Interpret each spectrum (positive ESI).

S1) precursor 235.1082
[57.070,0.01] | [84.960,0.01] | [88.022,0.01] | [109.101,0.01] | [117.033,0.01] | [145.028,0.19] [C9H5O2+ (C3H10N2O lost)] | [146.096,0.01] | [147.092,0.10] [C9H11N2+ (C3H4O3 lost)] | [149.060,0.02] | [161.107,0.03] [C10H13N2+ (C2H2O3 lost)] | [163.039,0.01] | [173.071,0.03] | [177.055,0.70] [C10H9O3+ (C2H6N2 lost)] | [179.106,0.04] [C11H15O2+ (CN2O lost)] | [189.102,0.13] [C11H13N2O+ (CH2O2 lost)] | [191.081,0.45] [C10H11N2O2+ (C2H4O lost)] | [192.085,0.06] | [193.931,0.01] | [195.065,0.08] | [207.113,0.01] | [217.097,0.67] [C12H13N2O2+ (H2O lost)] | [218.100,0.11] | [235.108,1.00] [C12H15N2O3+ (precursor)]
Best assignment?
Tentatively 4-(2-hydroxyethyl)-6,7-dimethyl-1H-quinoxaline-2,3-dione, Cc1cc2[nH]c(=O)c(=O)n(CCO)c2cc1C (C12H14N2O3, [M+H]+). (p = 0.60). Observed at 2.4 min.
Ranked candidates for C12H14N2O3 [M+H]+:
  0.60 4-(2-hydroxyethyl)-6,7-dimethyl-1H-quinoxaline-2,3-dione, Cc1cc2[nH]c(=O)c(=O)n(CCO)c2cc1C
  0.06 6-methyl-4-morpholin-4-yl-1H-furo[3,4-c]pyridin-3-one, Cc1cc2c(c(N3CCOCC3)n1)C(=O)OC2
  0.34 other

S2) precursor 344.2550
[70.066,0.05] [C4H8N+] | [72.081,0.52] [C4H10N+] | [86.097,1.00] [C5H12N+] | [87.100,0.04] | [89.060,0.06] | [105.033,0.30] [C7H5O+] | [160.866,0.04] | [163.075,0.35] [C10H11O2+] | [164.079,0.04] | [177.055,0.06] [C10H9O3+] | [185.165,0.59] [C10H21N2O+] | [186.168,0.06] | [199.180,0.05] [C11H23N2O+] | [213.160,0.27] [C11H21N2O2+] | [231.169,0.05] [C11H23N2O3+] | [245.186,0.07] [C12H25N2O3+ (C5H9NO lost)]
Best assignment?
[M+H]+ of C17H33N3O4; a weak lead is Val-Leu-Ile, CCC(C)C(NC(=O)C(CC(C)C)NC(=O)C(N)C(C)C)C(=O)O or something close to it. Likely class: Polypeptides. (p = 0.51). Observed at 2.4 min.
Ranked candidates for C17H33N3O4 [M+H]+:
  0.06 Val-Ile-Ile, CCC(C)C(NC(=O)C(NC(=O)C(N)C(C)C)C(C)CC)C(=O)O
  0.04 Val-Ile-Leu, CCC(C)C(NC(=O)C(N)C(C)C)C(=O)NC(CC(C)C)C(=O)O
  0.03 Val-Leu-Ile, CCC(C)C(NC(=O)C(CC(C)C)NC(=O)C(N)C(C)C)C(=O)O
  0.87 other

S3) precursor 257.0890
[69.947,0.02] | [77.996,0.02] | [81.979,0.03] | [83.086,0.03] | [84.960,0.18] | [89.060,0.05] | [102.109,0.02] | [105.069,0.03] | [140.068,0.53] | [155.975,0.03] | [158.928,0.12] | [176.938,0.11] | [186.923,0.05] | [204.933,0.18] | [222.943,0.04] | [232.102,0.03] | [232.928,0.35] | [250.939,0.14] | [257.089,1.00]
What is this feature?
Composition C12H14N2NaO3+; not identified further. This ion alone may not settle the call. Observed at 2.4 min.

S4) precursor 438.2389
[65.988,0.05] | [70.065,0.24] [C4H8N+] | [72.081,0.43] [C4H10N+] | [75.966,0.05] | [84.081,0.07] [C5H10N+] | [86.060,0.22] [C4H8NO+] | [86.096,0.66] [C5H12N+] | [87.100,0.06] | [116.071,0.11] [C5H10NO2+] | [117.090,0.06] | [120.081,0.06] [C8H10N+] | [121.138,0.06] | [132.065,1.00] [C5H10NO3+] | [147.044,0.35] [C9H7O2+] | [159.076,0.08] [C6H11N2O3+] | [194.153,0.07] [C12H20NO+] | [201.054,0.32] [C12H9O3+] | [204.102,0.55] [C12H14NO2+] | [245.149,0.75] [C11H21N2O4+] | [246.153,0.08] | [256.060,0.10] [C14H10NO4+] | [275.175,0.11] [C16H23N2O2+] | [292.200,0.62] [C16H26N3O2+] | [323.091,0.14] | [386.805,0.08] | [422.157,0.09] | [438.237,0.65] [C25H32N3O4+ (precursor)]
Annotation?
Ion C25H32N3O4+, likely [M+H]+ of C25H31N3O4; structure open. A better scan would help confirm this. (p = 0.86). Observed at 2.4 min.
Ranked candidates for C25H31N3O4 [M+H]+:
  0.23 Dicoumaroyl Spermidine, O=C(C=Cc1ccc(O)cc1)NCCCCNCCCNC(=O)C=Cc1ccc(O)cc1
  0.16 O=C1CC(c2ccc(O)cc2)NCCCN(C(=O)C=Cc2ccc(O)cc2)CCCCN1
  0.61 other

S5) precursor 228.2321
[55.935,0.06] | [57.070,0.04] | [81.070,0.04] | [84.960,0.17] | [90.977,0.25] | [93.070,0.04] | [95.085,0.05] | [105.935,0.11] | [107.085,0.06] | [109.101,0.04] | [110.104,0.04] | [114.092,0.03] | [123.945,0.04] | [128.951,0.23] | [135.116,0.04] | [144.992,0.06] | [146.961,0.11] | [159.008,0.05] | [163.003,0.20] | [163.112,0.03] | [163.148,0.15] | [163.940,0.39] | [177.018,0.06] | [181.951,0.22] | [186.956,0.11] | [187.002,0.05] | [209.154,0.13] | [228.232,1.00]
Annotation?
Tentative composition C14H30NO+. The call may need more than this one scan. Some main peaks are unassigned, so the spectrum may be mixed. Observed at 2.4 min.

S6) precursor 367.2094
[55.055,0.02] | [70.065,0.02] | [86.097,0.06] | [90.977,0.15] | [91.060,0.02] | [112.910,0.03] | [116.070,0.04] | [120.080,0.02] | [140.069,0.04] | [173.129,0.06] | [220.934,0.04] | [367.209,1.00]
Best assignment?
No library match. No formula scored well. Fragments with one fitting formula: 120.080 C8H10N+, 116.070 C5H10NO2+, 86.097 C5H12N+, 70.065 C4H8N+, 55.055 C4H7+. Commonly read as 120.080 (phenylalanine immonium), 86.097 (leucine or isoleucine immonium), 70.065 (proline immonium), though other structures fit. Observed at 2.4 min.

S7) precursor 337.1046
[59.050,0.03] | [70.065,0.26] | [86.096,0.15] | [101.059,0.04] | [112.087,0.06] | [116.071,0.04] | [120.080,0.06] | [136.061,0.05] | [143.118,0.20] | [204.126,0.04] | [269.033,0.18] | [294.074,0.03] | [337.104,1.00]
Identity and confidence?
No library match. No formula scored well. Fragments with one fitting formula: 143.118 C7H15N2O+, 120.080 C8H10N+, 116.071 C5H10NO2+, 112.087 C5H10N3+, 86.096 C5H12N+, 70.065 C4H8N+, 59.050 C3H7O+. Commonly read as 120.080 (phenylalanine immonium), 86.096 (leucine or isoleucine immonium), 70.065 (proline immonium), though other structures fit. Observed at 2.4 min.

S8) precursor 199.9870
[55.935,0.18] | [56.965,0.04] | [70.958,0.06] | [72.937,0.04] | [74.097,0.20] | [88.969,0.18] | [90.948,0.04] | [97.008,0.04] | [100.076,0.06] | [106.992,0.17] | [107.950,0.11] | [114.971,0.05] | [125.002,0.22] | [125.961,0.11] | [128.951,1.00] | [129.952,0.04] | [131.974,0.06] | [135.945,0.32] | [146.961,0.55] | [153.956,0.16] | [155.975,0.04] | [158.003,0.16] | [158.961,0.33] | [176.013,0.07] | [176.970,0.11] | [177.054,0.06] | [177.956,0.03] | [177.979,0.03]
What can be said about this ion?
Reads as inorganic or metal-containing ion. (p = 0.80). Observed at 2.4 min.

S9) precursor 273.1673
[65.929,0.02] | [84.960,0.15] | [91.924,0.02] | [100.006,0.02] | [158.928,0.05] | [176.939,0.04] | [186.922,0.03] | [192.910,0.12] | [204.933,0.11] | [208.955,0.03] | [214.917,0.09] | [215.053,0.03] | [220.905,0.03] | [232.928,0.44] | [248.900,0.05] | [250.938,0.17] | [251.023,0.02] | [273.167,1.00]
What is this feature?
Reads as inorganic or metal-containing ion. (p = 0.80). Observed at 2.4 min.

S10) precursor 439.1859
[70.066,0.04] [C4H8N+] | [72.081,0.49] [C4H10N+] | [86.061,0.10] [C4H8NO+] | [86.097,0.28] [C5H12N+] | [121.102,0.03] | [132.065,0.33] [C5H10NO3+] | [147.044,0.22] [C9H7O2+] | [158.187,0.03] | [171.847,0.04] | [201.054,1.00] [C12H9O3+] | [202.058,0.13] | [204.102,0.22] [C12H14NO2+] | [245.148,0.24] | [256.060,0.53] [C14H10NO4+] | [257.063,0.07] | [275.174,0.05] [C16H23N2O2+] | [291.064,0.05] [C18H11O4+] | [292.070,0.05] | [292.201,0.14] | [293.203,0.03] | [298.107,0.22] [C17H16NO4+] | [299.109,0.03] | [323.091,0.53] [C19H15O5+] | [324.095,0.05] | [362.820,0.04] | [422.159,0.37] [C24H24NO6+ (NH3 lost)] | [423.164,0.11] | [439.186,0.69] [C24H27N2O6+ (precursor)]
Best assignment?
Ion C24H27N2O6+, likely [M+H]+ of C24H26N2O6; structure open. (p = 0.83). Observed at 2.4 min.

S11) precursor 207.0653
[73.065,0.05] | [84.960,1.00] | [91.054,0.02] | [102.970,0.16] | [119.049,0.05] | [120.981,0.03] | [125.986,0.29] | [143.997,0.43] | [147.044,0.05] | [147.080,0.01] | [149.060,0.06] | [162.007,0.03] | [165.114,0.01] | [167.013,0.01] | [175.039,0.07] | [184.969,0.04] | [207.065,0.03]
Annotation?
Likely calcium adduct ion: CaC5H15N2O4+. (p = 0.91). Observed at 2.4 min.

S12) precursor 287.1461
[56.069,0.01] | [81.070,0.01] [C6H9+] | [84.959,0.01] | [90.976,0.02] | [106.065,0.01] | [174.999,0.01] | [215.125,0.25] [C9H20NaO4+ (C3H4O2 lost)] | [216.129,0.02] | [246.876,0.01] | [278.932,0.01] | [287.146,1.00] [C12H24NaO6+ (precursor)]
What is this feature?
Ion C12H24NaO6+, likely [M+Na]+ of C12H24O6; structure open. (p = 0.73). Observed at 2.5 min.
Ranked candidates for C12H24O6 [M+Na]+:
  0.41 3-[2-[2-(2-propoxyethoxy)ethoxy]ethoxy]propanoic acid, CCCOCCOCCOCCOCCC(=O)O
  0.04 CC(O)COC(C)COC(C)COC(C)C(=O)O (in silico)
  0.55 other

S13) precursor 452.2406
[59.074,0.02] | [70.065,0.04] | [72.081,0.02] | [82.065,0.02] | [86.097,0.34] [C5H12N+] | [100.076,0.45] [C5H10NO+] | [100.112,0.08] [C6H14N+] | [116.070,0.03] | [146.081,1.00] [C6H12NO3+] | [147.085,0.03] | [156.065,0.04] [C7H10NO3+] | [173.091,0.03] | [175.905,0.02] | [179.094,0.02] | [209.165,0.10] [C12H21N2O+] | [210.149,0.11] [C12H20NO2+] | [226.191,0.03] | [241.155,0.04] | [259.165,0.51] [C12H23N2O4+] | [287.159,0.11] [C13H23N2O5+] | [435.332,0.03]
Identity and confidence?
Ion C22H34N3O7+, likely [M+H]+ of C22H33N3O7; structure open. Likely class: Carboxylic acids and derivatives. (p = 0.89). Observed at 2.5 min.

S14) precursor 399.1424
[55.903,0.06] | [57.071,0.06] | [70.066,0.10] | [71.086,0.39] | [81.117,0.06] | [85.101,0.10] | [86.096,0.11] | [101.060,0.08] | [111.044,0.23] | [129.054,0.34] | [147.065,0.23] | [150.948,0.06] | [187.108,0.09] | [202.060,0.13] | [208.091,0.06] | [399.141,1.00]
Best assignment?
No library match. No formula scored well. Fragments with one fitting formula: 86.096 C5H12N+, 85.101 C6H13+, 71.086 C5H11+, 70.066 C4H8N+, 57.071 C4H9+. Commonly read as 86.096 (leucine or isoleucine immonium), 70.066 (proline immonium), though other structures fit. Observed at 2.5 min.

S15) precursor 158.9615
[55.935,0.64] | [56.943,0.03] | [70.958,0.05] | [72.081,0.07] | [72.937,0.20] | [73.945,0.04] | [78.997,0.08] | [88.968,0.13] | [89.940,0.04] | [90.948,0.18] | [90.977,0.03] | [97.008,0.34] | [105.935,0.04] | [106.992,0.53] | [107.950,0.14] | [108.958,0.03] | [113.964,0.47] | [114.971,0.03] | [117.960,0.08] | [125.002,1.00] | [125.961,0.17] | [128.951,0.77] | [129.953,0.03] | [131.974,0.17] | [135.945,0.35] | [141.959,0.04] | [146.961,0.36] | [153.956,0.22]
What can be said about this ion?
Reads as inorganic or metal-containing ion. (p = 0.80). Observed at 2.5 min.

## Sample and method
Organism: Mus musculus
Acquired on: Q Exactive
Sample: material: feces; strain: C57BL/6N; method: C18 UHPLC, Q Exactive, positive mode
Title: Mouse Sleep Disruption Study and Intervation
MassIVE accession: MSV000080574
